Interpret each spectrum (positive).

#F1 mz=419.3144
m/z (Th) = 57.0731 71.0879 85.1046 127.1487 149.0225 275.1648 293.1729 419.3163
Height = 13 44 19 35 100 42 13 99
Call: Best ion formula, uncertain: C26H43O4+. This scan alone may not settle the call. tR 286 s.

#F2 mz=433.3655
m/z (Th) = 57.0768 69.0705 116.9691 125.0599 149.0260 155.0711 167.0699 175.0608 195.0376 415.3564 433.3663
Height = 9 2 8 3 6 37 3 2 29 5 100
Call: Mass differences fit H2O to 415.3564. Fragments with one fitting formula: 155.0711 C8H11O3+, 69.0705 C5H9+. tR 286 s.

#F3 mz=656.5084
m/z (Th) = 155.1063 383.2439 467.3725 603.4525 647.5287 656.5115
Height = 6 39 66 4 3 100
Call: Best ion formula, uncertain: C37H70NO8+. tR 289 s.
Annotated peaks: m/z 656.5115 C37H70NO8+ precursor; m/z 467.3725 C28H51O5+; m/z 383.2439 C21H35O6+; m/z 155.1063 C9H15O2+

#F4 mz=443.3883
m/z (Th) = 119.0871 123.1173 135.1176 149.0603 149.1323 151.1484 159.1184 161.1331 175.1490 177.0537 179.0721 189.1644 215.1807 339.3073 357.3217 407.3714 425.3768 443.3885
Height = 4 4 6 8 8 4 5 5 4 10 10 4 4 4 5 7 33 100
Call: Likely formula C30H50O2 ([M+H]+, ion C30H51O2+). (p = 0.73). tR 292 s.
Annotated peaks: m/z 443.3885 C30H51O2+ precursor; m/z 425.3768 C30H49O+; m/z 339.3073 C25H39+; m/z 215.1807 C16H23+; m/z 189.1644 C14H21+; m/z 175.1490 C13H19+; m/z 161.1331 C12H17+; m/z 151.1484 C11H19+; m/z 149.1323 C11H17+; m/z 149.0603 C9H9O2+; m/z 135.1176 C10H15+; m/z 123.1173 C9H15+

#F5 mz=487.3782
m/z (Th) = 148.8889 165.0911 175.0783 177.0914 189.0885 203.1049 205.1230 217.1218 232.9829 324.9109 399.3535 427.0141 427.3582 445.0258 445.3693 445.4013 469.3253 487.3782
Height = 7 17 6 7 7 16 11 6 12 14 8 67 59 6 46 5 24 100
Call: Best ion formula, uncertain: C31H51O4+. This scan alone may not settle the call. tR 293 s.

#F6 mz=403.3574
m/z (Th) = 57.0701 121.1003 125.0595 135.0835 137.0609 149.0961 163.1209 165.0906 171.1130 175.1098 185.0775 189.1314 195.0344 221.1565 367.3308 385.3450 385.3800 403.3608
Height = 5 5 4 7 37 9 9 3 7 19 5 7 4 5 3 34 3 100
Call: Likely formula C27H46O2 ([M+H]+, ion C27H47O2+). (p = 0.71). tR 294 s.
Chance of each structure for C27H46O2 [M+H]+: 0.28 25-Hydroxycholesterol, CC(CCCC(C)(C)O)C1CCC2C3CC=C4CC(O)CCC4(C)C3CCC12C; 0.10 20S-Hydroxycholesterol, CC(C)CCCC(C)(O)C1CCC2C3CC=C4CC(O)CCC4(C)C3CCC21C; 0.05 delta-Tocopherol, Cc1cc(O)cc2c1OC(C)(CCCC(C)CCCC(C)CCCC(C)C)CC2; 0.57 something else
Annotated peaks: m/z 403.3608 C27H47O2+ precursor; m/z 385.3450 C27H45O+; m/z 165.0906 C10H13O2+; m/z 149.0961 C10H13O+; m/z 137.0609 C8H9O2+; m/z 125.0595 C7H9O2+; m/z 57.0701 C4H9+

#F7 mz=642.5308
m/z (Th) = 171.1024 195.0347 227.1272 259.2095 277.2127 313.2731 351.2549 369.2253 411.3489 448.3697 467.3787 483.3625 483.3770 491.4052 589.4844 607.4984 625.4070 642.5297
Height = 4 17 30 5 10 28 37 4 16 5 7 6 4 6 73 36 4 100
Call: Likely formula C37H68O7 ([M+NH4]+, ion C37H72NO7+). (p = 0.89). tR 295 s.
Annotated peaks: m/z 642.5297 C37H72NO7+ precursor; m/z 607.4984 C37H67O6+; m/z 589.4844 C37H65O5+; m/z 411.3489 C25H47O4+; m/z 351.2549 C21H35O4+; m/z 313.2731 C19H37O3+; m/z 227.1272 C12H19O4+; m/z 171.1024 C9H15O3+

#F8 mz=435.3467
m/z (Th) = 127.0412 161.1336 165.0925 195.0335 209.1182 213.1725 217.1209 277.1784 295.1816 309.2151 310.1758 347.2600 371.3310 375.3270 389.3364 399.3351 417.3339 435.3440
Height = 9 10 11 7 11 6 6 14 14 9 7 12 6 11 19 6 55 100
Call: Mass differences fit C2H4O2 to 375.3270, CH2O2 + H2O to 371.3310. Fragments with one fitting formula: 165.0925 C10H13O2+, 161.1336 C12H17+. tR 296 s.

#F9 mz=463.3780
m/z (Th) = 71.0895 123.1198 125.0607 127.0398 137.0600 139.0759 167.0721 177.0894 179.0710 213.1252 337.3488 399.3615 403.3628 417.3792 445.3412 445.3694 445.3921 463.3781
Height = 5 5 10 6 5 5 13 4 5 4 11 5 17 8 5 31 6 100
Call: The ion is C29H51O4+. This scan alone may not settle the call. tR 297 s.

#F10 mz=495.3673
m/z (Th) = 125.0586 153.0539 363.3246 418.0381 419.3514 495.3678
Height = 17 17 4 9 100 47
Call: Best ion formula, uncertain: C29H51O6+. This scan alone may not settle the call. (p = 0.67). tR 297 s.
Annotated peaks: m/z 495.3678 C29H51O6+ precursor; m/z 419.3514 C27H47O3+; m/z 363.3246 C24H43O2+

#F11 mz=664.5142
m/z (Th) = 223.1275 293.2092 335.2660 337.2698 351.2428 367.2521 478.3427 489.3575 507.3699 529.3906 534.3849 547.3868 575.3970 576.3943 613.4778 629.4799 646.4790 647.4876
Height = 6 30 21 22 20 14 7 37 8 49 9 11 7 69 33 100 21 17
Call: Best ion formula, uncertain: C39H70NO7+. Another ion of the same compound would help confirm this. (p = 0.78). tR 298 s.
Annotated peaks: m/z 647.4876 C39H67O7+; m/z 646.4790 C39H66O7+•; m/z 629.4799 C39H65O6+; m/z 547.3868 C32H53NO6+•; m/z 507.3699 C30H51O6+; m/z 489.3575 C30H49O5+; m/z 351.2428 C20H33NO4+•

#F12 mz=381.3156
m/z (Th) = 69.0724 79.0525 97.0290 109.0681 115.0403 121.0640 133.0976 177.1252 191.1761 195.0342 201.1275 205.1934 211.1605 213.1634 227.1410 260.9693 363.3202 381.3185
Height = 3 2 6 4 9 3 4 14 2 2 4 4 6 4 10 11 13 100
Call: Best ion formula, uncertain: C27H41O+. This spectrum alone may not be enough to confirm it. tR 299 s.

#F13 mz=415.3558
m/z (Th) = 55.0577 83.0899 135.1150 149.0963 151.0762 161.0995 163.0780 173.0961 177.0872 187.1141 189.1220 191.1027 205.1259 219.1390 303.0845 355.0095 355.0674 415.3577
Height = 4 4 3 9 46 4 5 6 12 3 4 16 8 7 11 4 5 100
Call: Best ion formula, uncertain: C28H47O2+. Class: Prenol lipids. This scan alone may not settle the call. (p = 0.83). tR 299 s.
Chance of each structure for C28H46O2 [M+H]+: 0.20 CC(C)=CCCC(C)CCCC(C)CCCC1(C)CCc2cc(O)c(C)c(C)c2O1; 0.09 CC(C)=CCCC(C)CCCC(C)CCCC1(C)CCc2c(C)c(O)cc(C)c2O1; 0.71 something else
Annotated peaks: m/z 415.3577 C28H47O2+ precursor; m/z 219.1390 C14H19O2+; m/z 173.0961 C12H13O+; m/z 151.0762 C9H11O2+; m/z 149.0963 C10H13O+

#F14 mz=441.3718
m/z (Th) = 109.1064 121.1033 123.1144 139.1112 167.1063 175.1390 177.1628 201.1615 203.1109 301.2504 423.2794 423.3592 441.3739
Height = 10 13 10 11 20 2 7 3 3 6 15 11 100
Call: Best ion formula, uncertain: C30H49O2+. tR 299 s.

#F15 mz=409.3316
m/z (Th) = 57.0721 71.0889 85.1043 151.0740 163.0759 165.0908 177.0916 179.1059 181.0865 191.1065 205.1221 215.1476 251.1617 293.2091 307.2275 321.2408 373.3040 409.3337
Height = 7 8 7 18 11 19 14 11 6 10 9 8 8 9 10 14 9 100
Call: Best ion formula, uncertain: C25H45O4+. This scan alone may not settle the call. tR 301 s.

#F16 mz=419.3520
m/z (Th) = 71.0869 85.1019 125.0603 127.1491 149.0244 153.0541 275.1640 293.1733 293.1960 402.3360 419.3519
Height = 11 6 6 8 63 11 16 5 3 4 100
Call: Best ion formula, uncertain: C27H47O3+. This scan alone may not settle the call. tR 301 s.

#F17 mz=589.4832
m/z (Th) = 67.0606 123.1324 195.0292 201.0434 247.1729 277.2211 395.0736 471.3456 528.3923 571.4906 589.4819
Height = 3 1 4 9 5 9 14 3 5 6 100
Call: Best ion formula, uncertain: C37H65O5+. This scan alone may not settle the call. tR 301 s.

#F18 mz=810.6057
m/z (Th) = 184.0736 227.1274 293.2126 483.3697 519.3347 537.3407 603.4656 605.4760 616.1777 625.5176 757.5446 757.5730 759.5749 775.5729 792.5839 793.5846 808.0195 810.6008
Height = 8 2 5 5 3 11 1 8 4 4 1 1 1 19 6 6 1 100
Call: Mass differences fit NH3 to 793.5846, H2O + NH3 to 775.5729. tR 302 s.

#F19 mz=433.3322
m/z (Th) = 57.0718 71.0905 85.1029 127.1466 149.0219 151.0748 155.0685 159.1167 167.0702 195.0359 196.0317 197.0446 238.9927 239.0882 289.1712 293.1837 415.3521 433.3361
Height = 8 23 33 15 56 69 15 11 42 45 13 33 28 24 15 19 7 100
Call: Best ion formula, uncertain: C27H45O4+. tR 304 s.

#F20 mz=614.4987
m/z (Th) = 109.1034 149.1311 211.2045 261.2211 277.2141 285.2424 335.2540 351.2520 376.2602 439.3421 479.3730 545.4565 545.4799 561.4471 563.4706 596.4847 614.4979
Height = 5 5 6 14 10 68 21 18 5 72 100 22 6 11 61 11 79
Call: Likely formula C35H64O7 ([M+NH4]+, ion C35H68NO7+). tR 305 s.

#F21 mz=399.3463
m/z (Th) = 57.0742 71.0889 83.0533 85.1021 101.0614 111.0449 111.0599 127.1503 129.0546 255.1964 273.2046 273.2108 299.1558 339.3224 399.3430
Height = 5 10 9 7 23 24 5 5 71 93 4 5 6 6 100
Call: Formula candidates: C24H47O4+ 0.72. If right, neutral C24H46O4, [M+H]+. Assuming C24H47O4+: assigned ions: 255.1964 C15H27O3+, 129.0546 C6H9O3+, 111.0449 C6H7O2+, 85.1021 C6H13+. tR 306 s.

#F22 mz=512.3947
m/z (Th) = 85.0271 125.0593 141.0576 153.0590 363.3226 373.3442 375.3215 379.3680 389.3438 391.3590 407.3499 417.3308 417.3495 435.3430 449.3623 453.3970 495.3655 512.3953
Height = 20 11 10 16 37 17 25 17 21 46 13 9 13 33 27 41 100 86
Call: The ion is C29H54NO6+. This scan alone may not settle the call. tR 307 s.

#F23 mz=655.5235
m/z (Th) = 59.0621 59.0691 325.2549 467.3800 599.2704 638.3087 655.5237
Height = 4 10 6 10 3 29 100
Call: Best ion formula, uncertain: C37H71N2O7+. Another ion of the same compound would help confirm this. tR 307 s.

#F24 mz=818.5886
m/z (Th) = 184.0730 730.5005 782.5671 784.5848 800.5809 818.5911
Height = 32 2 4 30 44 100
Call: Tentatively the lipid PC 36:2;O2 (C44H84NO10P, [M+H]+). (p = 0.56). tR 307 s.
Annotated peaks: m/z 818.5911 C44H85NO10P+ precursor; m/z 800.5809 C44H83NO9P+; m/z 782.5671 C44H81NO8P+; m/z 730.5005 C39H73NO9P+; m/z 184.0730 C5H15NO4P+

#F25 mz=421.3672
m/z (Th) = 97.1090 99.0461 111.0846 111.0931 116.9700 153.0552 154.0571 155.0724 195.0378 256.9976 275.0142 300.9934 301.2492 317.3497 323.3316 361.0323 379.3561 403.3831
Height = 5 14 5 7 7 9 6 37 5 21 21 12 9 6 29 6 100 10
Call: The ion is C27H49O3+. This scan alone may not settle the call. (p = 0.91). tR 312 s.
Annotated peaks: m/z 379.3561 C25H47O2+; m/z 323.3316 C22H43O+; m/z 153.0552 C8H9O3+

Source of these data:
Species named by the depositors: Homo sapiens/Rattus norvegicus
Method: QTOF positive mode
Data set: Metabolomics Workbench ST000661 - GNPS - CHOICE clinical weight loss study
